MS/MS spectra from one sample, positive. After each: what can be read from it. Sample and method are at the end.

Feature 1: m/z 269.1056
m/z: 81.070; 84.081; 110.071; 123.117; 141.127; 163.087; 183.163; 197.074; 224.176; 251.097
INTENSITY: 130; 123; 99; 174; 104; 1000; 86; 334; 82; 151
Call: Tentative formulas, best first: C11H17N4O2S+ (87% of fragment height). If right, neutral C11H16N4O2S, [M+H]+. If C11H17N4O2S+: fragments: 251.097 C11H15N4OS+, 197.074 C9H13N2OS+, 163.087 C9H11N2O+, 141.127 C9H17O+, 123.117 C9H15+, 110.071 C5H8N3+, 84.081 C5H10N+, 81.070 C6H9+. Retention time: 71 s.

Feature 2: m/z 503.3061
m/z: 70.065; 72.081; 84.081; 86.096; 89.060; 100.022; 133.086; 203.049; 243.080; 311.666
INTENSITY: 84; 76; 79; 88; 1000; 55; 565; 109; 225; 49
ann: -; -; -; -; C4H9O2+; -; C6H13O3+; -; -; -
Call: Tentatively undecaethylene glycol, OCCOCCOCCOCCOCCOCCOCCOCCOCCOCCOCCO (C22H46O12, [M+H]+). (p = 0.65). Retention time: 173 s.
Possible structures for C22H46O12 [M+H]+ (probability): undecaethylene glycol, OCCOCCOCCOCCOCCOCCOCCOCCOCCOCCOCCO: 65%; other: 35%

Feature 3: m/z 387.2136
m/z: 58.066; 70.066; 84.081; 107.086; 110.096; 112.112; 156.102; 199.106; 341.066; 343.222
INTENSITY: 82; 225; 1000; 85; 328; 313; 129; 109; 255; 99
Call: Low-mass fragments fit 156.102 C8H14NO2+, 112.112 C7H14N+, 110.096 C7H12N+, 107.086 C8H11+, 84.081 C5H10N+, 70.066 C4H8N+, 58.066 C3H8N+. Often a marker: 84.081 (lysine or pipecolate immonium), 70.066 (proline immonium); isomers are possible. Retention time: 180 s.

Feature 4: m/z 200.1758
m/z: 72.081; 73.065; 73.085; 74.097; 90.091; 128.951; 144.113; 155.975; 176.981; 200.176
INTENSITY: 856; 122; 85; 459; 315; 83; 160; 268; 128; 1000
ann: C4H10N+; C4H9O+; -; C4H12N+; C4H12NO+; -; C6H14N3O+ (loss of C4H8); -; -; C10H22N3O+ precursor
Call: Best ion formula, uncertain: C10H22N3O+. (p = 0.83). Retention time: 104 s.

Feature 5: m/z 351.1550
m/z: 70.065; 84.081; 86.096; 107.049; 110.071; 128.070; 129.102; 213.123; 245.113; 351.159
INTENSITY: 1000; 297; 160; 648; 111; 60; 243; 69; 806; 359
ann: C4H8N+; C5H10N+; C5H12N+; C7H7O+; -; C6H10NO2+; C6H13N2O+; C10H17N2O3+; C10H17N2O5+; C17H23N2O6+ precursor
Call: Best ion formula, uncertain: C17H23N2O6+. This ion alone may not settle the call. (p = 0.66). Retention time: 26 s.

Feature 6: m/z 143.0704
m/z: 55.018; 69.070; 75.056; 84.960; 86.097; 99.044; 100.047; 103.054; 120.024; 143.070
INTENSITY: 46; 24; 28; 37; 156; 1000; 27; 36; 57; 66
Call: Low-mass fragments fit 99.044 C5H7O2+. Retention time: 32 s.

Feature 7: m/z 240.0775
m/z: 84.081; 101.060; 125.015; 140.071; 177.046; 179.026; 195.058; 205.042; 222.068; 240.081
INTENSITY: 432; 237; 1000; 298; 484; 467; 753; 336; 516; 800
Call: Precursor loses H2O to 222.068. Low-mass fragments fit 140.071 C7H10NO2+, 101.060 C5H9O2+, 84.081 C5H10N+. Often a marker: 84.081 (lysine or pipecolate immonium); isomers are possible. Tentative formulas, best first: C12H15ClNO2+ (86% of fragment height). Retention time: 35 s.

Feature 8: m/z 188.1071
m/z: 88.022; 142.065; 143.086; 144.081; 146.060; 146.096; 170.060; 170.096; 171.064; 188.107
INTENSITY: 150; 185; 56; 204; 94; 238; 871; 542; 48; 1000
ann: -; C10H8N+ (loss of C2H6O); C11H11+ (loss of CH3NO); C10H10N+ (loss of C2H4O); C9H8NO+ (loss of C3H6); C10H12N+ (loss of C2H2O); -; C12H12N+ (loss of H2O); -; C12H14NO+ precursor
Call: Ion formula C12H14NO+; adduct and structure open. (p = 1.00). Retention time: 87 s.

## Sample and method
Source: Mus musculus
MS platform: Q Exactive
Study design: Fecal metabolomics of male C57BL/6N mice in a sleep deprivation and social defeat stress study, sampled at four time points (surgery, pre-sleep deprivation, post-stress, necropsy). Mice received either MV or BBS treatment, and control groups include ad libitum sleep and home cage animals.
Extract: methanol-water (1:1)
Strain: C57BL/6N
Latitude and longitude as deposited: 42.06 N, 87.67 W
Time: surgery
Material: stool
Sleep: ad libitum
Treatment: MV
Method: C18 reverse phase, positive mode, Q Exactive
Project: ONR Primary - Stool
Repository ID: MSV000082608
